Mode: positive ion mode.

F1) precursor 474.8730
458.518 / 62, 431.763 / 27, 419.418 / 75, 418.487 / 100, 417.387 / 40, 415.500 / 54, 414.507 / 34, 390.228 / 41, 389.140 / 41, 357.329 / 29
Likely inorganic or metal-containing ion. A better scan would help confirm this. Confidence 0.77. Retention 5264 s.

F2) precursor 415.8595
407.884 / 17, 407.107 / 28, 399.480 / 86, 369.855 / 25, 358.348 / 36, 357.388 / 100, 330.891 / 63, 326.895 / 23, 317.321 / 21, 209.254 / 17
Likely inorganic or metal-containing ion. A better scan would help confirm this. Confidence 0.78. Retention 5266 s.

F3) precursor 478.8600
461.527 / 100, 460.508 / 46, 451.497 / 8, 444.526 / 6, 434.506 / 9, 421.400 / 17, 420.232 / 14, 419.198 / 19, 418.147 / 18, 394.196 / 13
Likely inorganic or metal-containing ion. A better scan would help confirm this. Confidence 0.78. Retention 5311 s.

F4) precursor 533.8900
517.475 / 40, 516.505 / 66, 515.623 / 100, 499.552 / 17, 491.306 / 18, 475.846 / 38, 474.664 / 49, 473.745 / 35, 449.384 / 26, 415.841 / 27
Likely inorganic or metal-containing ion. A better scan would help confirm this. Confidence 0.78. Retention 5340 s.

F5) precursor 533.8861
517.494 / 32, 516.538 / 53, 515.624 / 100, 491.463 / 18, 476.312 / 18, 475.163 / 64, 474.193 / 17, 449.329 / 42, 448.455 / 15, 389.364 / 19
Likely inorganic or metal-containing ion. A better scan would help confirm this. Confidence 0.75. Retention 5401 s.

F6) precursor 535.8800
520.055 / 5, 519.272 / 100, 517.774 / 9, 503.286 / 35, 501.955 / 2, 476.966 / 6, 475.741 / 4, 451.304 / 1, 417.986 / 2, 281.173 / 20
Likely siloxane background ion. A better scan would help confirm this. Confidence 0.93. Retention 5402 s.

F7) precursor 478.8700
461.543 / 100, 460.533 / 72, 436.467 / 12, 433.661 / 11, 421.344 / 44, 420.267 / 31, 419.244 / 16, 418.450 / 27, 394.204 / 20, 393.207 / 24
Likely inorganic or metal-containing ion. A better scan would help confirm this. Confidence 0.78. Retention 5403 s.

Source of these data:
Organism: Homo sapiens
MS platform: LTQ Orbitrap Velos
This injection: material: primary human airway epithelial cells; method: lipidomics LC-MS/MS positive mode, HSS T3 column, LTQ Orbitrap Velos; treatment: mock infection; time: 24 h
Title: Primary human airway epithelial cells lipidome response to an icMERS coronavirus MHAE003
